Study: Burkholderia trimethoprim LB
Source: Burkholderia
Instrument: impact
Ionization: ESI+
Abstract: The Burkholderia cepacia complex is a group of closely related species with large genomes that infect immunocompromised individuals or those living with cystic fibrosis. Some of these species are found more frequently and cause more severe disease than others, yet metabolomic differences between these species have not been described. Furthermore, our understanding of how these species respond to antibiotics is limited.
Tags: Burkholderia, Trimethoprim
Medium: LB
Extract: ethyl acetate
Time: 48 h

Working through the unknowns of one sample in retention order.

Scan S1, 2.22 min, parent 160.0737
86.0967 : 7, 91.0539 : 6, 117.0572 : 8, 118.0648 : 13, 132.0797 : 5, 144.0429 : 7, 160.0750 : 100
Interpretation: Mass differences fit CO to 132.0797, C2H2O to 118.0648. C10H10NO+; most likely C10H9NO as [M+H]+. No structure assigned. Estimated probability 0.75.
Ranked candidates for C10H9NO [M+H]+: 24% Hydroxymethylquinoline, Cc1cc(O)c2ccccc2n1; 3% 3-Acetylindole, CC(=O)c1c[nH]c2ccccc12; 73% not listed

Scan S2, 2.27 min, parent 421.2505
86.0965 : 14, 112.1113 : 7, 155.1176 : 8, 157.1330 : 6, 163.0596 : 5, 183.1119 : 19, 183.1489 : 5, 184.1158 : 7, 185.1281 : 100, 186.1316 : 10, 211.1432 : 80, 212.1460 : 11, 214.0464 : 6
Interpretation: Low-mass fragments fit 157.1330 C8H17N2O+, 155.1176 C8H15N2O+, 86.0965 C5H12N+. Formula candidates: C19H37N2O8+, score 0.78. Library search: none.

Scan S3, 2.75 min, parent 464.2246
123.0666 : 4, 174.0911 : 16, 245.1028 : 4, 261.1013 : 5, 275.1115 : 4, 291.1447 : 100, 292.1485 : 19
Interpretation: C25H30N5O4+; most likely C25H29N5O4 as [M+H]+. No structure assigned. Estimated probability 0.85.

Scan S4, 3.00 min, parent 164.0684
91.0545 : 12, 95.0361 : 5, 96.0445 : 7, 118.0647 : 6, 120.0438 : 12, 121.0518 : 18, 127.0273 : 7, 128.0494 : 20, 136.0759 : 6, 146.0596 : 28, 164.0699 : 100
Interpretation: Mass differences fit H2O to 146.0596, CO to 136.0759, 2 H2O to 128.0494, CH2O2 to 118.0647. C9H10NO2+; most likely C9H9NO2 as [M+H]+. No structure assigned. Estimated probability 0.82.
Ranked candidates for C9H9NO2 [M+H]+: 10% 3-hydroxy-5-methyl-5,6-dihydrocyclopenta[b]pyridin-7-one, CC1CC(=O)c2ncc(O)cc21; 6% CC(=O)C=Cc1cncc(O)c1 (in silico); 84% not listed

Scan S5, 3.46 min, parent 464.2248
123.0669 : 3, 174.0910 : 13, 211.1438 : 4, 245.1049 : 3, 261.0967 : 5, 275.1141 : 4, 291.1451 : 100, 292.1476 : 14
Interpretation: C25H30N5O4+; most likely C25H29N5O4 as [M+H]+. No structure assigned. Estimated probability 0.85.

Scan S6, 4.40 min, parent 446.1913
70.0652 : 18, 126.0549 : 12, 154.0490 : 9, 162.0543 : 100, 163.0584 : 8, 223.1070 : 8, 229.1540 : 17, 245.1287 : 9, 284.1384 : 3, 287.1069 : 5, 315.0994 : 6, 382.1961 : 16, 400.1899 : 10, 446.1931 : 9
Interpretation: Mass differences fit CH2O2 to 400.1899. Low-mass fragments fit 126.0549 C6H8NO2+, 70.0652 C4H8N+. Formula candidates: C19H32N3O7S+, score 0.43. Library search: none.

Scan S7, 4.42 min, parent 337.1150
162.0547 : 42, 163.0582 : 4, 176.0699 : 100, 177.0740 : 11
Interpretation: Tentative composition C19H17N2O4+. Estimated probability 0.80.

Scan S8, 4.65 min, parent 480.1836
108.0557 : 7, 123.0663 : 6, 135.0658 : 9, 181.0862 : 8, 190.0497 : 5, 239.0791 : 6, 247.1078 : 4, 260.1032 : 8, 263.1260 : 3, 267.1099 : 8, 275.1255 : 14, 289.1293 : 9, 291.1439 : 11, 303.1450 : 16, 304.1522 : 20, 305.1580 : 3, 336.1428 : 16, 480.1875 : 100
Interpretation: Low-mass fragments fit 123.0663 C5H7N4+, 108.0557 C5H6N3+. Formula candidates: C24H26N5O6+, score 0.18. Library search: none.

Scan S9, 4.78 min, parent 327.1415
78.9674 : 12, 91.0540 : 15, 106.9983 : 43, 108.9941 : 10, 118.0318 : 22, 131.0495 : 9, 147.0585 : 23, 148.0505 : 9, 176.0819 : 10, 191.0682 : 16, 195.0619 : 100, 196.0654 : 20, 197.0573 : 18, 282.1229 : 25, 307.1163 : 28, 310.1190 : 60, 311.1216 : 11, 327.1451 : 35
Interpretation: Mass differences fit CH3NO to 282.1229. Ion formula C17H19N4O3+; adduct and structure open. A better scan would help confirm this. Some main peaks are unassigned, so the spectrum may be mixed.

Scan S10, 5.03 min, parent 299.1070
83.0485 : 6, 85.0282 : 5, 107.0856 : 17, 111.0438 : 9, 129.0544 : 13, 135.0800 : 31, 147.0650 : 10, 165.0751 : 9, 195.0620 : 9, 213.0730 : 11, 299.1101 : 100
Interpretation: C12H20NaO7+; most likely C12H20O7 as [M+Na]+. No structure assigned. Estimated probability 0.80.
Ranked candidates for C12H20O7 [M+Na]+: 49% 3R-[3R-(3R-Hydroxybutyryloxy)-butyryloxy)buteric acid, CC(O)CC(=O)OC(C)CC(=O)OC(C)CC(=O)O; 51% not listed

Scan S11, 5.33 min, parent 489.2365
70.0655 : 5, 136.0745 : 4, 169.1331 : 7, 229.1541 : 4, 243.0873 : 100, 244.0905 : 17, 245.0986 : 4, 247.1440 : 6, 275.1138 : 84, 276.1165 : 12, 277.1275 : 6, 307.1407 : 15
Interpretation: Low-mass fragments fit 169.1331 C9H17N2O+, 70.0655 C4H8N+. No confident formula. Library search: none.

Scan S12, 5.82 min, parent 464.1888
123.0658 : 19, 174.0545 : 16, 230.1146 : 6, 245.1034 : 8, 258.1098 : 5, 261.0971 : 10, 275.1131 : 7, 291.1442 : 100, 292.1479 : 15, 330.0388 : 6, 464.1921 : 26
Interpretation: Tentative composition C24H26N5O5+. Estimated probability 0.60.

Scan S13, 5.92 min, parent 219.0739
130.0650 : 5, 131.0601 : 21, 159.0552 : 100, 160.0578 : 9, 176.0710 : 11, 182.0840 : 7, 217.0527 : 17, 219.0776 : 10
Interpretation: Mass differences fit HNCO to 176.0710, C2H4O2 to 159.0552. C11H11N2O3+; most likely C11H10N2O3 as [M+H]+. No structure assigned. Estimated probability 0.81.
Ranked candidates for C11H10N2O3 [M+H]+: 11% methyl 2-(3-cyano-N-methylanilino)-2-oxoacetate, COC(=O)C(=O)N(C)c1cccc(C#N)c1; 6% methyl 2-(2-cyano-N-methylanilino)-2-oxoacetate, COC(=O)C(=O)N(C)c1ccccc1C#N; 4% methyl 2-(4-cyano-N-methylanilino)-2-oxoacetate, COC(=O)C(=O)N(C)c1ccc(C#N)cc1; 4% methyl 2-(1H-indol-3-ylamino)-2-oxoacetate, COC(=O)C(=O)Nc1c[nH]c2ccccc12; 75% not listed

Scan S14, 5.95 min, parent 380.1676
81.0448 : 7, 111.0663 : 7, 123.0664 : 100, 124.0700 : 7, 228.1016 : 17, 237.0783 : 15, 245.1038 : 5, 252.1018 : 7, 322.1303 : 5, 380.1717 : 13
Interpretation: Low-mass fragments fit 123.0664 C5H7N4+, 111.0663 C4H7N4+, 81.0448 C4H5N2+. No confident formula. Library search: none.

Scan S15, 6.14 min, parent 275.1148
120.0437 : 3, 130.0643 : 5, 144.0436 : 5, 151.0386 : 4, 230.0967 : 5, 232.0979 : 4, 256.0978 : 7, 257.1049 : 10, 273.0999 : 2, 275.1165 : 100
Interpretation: Mass differences fit CH3NO to 230.0967. Tentative composition C18H15N2O+.

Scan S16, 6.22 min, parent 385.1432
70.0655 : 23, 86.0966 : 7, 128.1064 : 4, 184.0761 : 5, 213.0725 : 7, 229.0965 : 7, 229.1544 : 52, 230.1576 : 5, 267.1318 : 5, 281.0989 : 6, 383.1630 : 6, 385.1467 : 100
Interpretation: Low-mass fragments fit 128.1064 C7H14NO+, 86.0966 C5H12N+, 70.0655 C4H8N+. No confident formula. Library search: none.

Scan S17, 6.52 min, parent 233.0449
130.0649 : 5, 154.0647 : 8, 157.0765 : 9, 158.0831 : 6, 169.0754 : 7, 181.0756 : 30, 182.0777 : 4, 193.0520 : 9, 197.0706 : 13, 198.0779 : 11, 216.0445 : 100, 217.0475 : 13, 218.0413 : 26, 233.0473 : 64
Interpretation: Mass differences fit HCl to 197.0706. Formula candidates: C12H10ClN2O+, score 0.73. If right, neutral C12H9ClN2O, [M+H]+. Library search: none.

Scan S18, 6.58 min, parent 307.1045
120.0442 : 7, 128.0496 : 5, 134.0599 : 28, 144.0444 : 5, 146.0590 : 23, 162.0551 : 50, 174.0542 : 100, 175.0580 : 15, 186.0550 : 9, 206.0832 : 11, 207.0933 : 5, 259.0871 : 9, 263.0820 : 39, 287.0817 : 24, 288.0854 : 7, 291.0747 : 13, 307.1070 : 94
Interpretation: C18H15N2O3+; most likely C18H14N2O3 as [M+H]+. No structure assigned. Estimated probability 0.74.

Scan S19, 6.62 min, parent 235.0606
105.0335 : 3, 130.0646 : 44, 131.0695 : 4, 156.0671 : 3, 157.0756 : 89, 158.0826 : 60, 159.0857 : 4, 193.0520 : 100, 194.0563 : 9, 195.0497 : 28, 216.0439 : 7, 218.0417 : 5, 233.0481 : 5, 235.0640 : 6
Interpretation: Mass differences fit C2H2O to 193.0520. C12H12ClN2O+; most likely C12H11ClN2O as [M+H]+. No structure assigned. Estimated probability 0.85.
Ranked candidates for C12H11ClN2O [M+H]+: 8% N-(7-chloro-2-methylquinolin-8-yl)acetamide, CC(=O)Nc1c(Cl)ccc2ccc(C)nc12; 3% CC(=O)Nc1c(Cl)cccc1-c1cc[nH]c1 (in silico); 89% not listed

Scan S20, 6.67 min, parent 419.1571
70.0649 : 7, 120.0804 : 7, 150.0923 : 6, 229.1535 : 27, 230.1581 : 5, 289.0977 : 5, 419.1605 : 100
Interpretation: C19H28N2NaO5S+; most likely C19H28N2O5S as [M+Na]+. No structure assigned. This ion alone may not settle the call. Estimated probability 0.87.

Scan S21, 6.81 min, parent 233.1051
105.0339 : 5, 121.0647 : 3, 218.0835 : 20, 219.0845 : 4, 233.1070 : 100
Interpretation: Tentative composition C16H13N2+. Estimated probability 0.73.
Ranked candidates for C16H12N2 [M+H]+: 21% Cryptolepine, Cn1c2c3ccccc3nc-2cc2ccccc21; 8% Neocryptolepine, Cn1c2nc3ccccc3c-2cc2ccccc21; 6% 11-methyl-5H-indolo[3,2-b]quinoline, Cc1c2nc3ccccc3c-2[nH]c2ccccc12; 65% not listed

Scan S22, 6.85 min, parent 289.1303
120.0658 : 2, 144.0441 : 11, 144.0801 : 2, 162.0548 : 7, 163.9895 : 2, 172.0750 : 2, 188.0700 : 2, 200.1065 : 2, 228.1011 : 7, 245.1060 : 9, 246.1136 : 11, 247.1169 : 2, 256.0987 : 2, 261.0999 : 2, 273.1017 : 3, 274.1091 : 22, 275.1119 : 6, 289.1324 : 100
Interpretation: C19H17N2O+; most likely C19H16N2O as [M+H]+. No structure assigned.

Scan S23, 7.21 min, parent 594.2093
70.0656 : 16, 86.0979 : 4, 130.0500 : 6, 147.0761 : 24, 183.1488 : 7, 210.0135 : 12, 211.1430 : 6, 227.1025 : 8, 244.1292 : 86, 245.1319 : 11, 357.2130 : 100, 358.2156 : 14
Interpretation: Low-mass fragments fit 147.0761 C5H11N2O3+, 130.0500 C5H8NO3+. No confident formula. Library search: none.

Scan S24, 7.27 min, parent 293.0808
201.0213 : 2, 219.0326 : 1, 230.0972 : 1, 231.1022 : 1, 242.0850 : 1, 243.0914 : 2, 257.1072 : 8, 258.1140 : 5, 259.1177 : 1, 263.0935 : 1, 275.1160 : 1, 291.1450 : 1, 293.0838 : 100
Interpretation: Mass differences fit HCl to 257.1072. C18H14ClN2+; most likely C18H13ClN2 as [M+H]+. No structure assigned. Estimated probability 0.71.
Ranked candidates for C18H13ClN2 [M+H]+: 7% Cc1ccc(-c2nccc3c2[nH]c2ccc(Cl)cc23)cc1 (in silico); 5% 6-chloro-1-(3-methylphenyl)-9H-pyrido[3,4-b]indole, Cc1cccc(-c2nccc3c2[nH]c2ccc(Cl)cc23)c1; 88% not listed

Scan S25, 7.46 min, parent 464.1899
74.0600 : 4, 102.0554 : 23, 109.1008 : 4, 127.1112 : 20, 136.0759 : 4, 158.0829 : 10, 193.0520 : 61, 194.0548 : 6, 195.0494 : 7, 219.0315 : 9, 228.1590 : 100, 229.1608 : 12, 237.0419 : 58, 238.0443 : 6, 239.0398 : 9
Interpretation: Low-mass fragments fit 127.1112 C8H15O+, 102.0554 C4H8NO2+. No confident formula. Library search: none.
